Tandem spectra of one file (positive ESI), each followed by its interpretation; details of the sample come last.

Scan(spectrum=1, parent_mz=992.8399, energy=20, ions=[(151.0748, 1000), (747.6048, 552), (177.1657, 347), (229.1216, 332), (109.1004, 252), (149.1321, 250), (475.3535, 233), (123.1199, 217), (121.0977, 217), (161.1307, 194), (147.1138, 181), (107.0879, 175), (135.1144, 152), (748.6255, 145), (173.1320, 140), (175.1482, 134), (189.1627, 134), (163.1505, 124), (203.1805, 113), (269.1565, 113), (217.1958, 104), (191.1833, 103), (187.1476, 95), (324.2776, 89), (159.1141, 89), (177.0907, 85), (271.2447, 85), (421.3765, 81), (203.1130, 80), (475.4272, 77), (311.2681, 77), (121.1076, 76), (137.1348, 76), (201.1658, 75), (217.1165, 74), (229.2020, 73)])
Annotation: Fragments with one fitting formula: 149.1321 C11H17+. No confident formula. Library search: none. RT = 9.3 min

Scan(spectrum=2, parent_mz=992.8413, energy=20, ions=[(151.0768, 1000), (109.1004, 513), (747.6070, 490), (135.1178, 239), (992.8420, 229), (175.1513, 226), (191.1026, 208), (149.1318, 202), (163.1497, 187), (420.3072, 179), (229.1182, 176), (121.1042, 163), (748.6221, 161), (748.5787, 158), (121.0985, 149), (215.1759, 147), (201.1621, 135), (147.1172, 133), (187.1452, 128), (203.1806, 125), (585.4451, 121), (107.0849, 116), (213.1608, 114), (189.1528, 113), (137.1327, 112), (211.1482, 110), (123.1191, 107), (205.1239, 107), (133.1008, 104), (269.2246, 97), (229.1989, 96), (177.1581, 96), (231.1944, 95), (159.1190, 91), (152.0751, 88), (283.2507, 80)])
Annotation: Fragments with one fitting formula: 147.1172 C11H15+, 137.1327 C10H17+, 133.1008 C10H13+. No confident formula. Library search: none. RT = 9.3 min

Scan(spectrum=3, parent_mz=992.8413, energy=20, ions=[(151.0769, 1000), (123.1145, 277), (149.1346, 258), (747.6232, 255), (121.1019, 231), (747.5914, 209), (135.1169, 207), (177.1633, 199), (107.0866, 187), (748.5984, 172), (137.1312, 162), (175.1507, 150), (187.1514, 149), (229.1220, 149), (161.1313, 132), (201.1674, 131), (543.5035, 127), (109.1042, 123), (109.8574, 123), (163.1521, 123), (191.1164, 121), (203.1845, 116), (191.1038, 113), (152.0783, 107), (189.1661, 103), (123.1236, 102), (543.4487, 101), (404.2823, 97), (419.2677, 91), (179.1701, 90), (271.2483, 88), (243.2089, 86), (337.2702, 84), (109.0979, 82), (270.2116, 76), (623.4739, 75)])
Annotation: Fragments with one fitting formula: 107.0866 C8H11+. No confident formula. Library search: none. RT = 9.3 min

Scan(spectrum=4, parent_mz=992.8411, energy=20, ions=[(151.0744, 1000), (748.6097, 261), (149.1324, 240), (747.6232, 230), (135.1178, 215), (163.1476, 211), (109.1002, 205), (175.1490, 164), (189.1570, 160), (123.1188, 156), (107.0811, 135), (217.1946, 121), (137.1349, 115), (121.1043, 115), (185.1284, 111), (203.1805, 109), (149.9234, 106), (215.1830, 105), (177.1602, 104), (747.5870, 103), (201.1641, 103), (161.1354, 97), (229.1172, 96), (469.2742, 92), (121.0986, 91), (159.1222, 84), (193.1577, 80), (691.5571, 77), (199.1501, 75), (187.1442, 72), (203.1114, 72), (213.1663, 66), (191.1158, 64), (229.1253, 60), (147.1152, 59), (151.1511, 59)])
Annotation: Fragments with one fitting formula: 149.1324 C11H17+, 107.0811 C3H11N2O2+. No confident formula. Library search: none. RT = 9.3 min

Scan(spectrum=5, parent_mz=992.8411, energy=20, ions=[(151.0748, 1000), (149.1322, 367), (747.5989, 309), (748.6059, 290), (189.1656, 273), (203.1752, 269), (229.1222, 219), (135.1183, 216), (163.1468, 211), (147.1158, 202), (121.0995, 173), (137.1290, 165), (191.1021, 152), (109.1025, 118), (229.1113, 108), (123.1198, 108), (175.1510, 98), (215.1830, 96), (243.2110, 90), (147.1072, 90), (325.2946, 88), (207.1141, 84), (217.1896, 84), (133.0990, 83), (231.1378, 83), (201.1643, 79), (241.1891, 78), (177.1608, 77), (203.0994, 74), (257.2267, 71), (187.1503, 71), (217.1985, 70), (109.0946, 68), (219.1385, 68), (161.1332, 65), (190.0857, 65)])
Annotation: Fragments with one fitting formula: 161.1332 C12H17+, 149.1322 C11H17+. No confident formula. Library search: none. RT = 9.3 min

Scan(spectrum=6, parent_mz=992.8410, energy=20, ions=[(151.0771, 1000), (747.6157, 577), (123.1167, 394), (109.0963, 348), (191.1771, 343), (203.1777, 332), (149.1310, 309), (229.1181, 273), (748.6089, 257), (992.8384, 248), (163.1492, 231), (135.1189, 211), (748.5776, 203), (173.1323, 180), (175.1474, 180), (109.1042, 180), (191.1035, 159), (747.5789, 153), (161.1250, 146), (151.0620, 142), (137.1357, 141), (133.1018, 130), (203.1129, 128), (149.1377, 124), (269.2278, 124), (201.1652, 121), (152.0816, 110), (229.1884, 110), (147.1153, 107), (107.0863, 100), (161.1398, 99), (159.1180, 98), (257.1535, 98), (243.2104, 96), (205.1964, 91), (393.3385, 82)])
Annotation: Fragments with one fitting formula: 173.1323 C13H17+, 163.1492 C12H19+, 161.1398 C6H17N4O+, 159.1180 C12H15+, 133.1018 C10H13+, 123.1167 C9H15+, 107.0863 C8H11+. No confident formula. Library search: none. RT = 9.3 min

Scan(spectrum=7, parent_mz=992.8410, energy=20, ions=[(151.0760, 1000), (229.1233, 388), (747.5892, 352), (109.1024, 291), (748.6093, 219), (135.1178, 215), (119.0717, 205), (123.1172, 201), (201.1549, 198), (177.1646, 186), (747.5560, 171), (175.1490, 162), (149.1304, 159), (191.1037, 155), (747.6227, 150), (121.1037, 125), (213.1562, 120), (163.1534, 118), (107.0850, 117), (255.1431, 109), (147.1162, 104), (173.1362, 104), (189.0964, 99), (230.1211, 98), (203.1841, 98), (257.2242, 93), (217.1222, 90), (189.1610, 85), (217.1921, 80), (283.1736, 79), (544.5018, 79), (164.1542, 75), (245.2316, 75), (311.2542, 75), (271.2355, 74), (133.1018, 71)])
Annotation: Fragments with one fitting formula: 133.1018 C10H13+, 123.1172 C9H15+, 109.1024 C8H13+, 107.0850 C8H11+. No confident formula. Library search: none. RT = 9.3 min

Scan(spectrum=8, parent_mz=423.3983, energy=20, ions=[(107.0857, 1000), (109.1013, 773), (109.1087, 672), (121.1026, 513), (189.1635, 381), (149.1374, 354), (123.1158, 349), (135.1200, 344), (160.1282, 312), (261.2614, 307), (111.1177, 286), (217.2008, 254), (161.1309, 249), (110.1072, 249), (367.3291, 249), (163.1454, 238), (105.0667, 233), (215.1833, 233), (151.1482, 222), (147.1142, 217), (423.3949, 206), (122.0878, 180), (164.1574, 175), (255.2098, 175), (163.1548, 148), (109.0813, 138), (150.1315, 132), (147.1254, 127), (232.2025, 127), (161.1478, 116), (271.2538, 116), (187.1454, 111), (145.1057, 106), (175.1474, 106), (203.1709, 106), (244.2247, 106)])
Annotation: Ion formula probably C31H51+. May be an in-source fragment. Much of the strong signal is not assigned to this ion. RT = 9.3 min

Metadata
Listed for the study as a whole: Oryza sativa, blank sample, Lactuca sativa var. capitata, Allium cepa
Mass spectrometer: Waters Xevo G2 Q-Tof
Sample: organism: Allium fistulosum; cultivar: Kujou futonegi; growth med: soil (promix and vermiculite); tissue: leaf, stem
Title: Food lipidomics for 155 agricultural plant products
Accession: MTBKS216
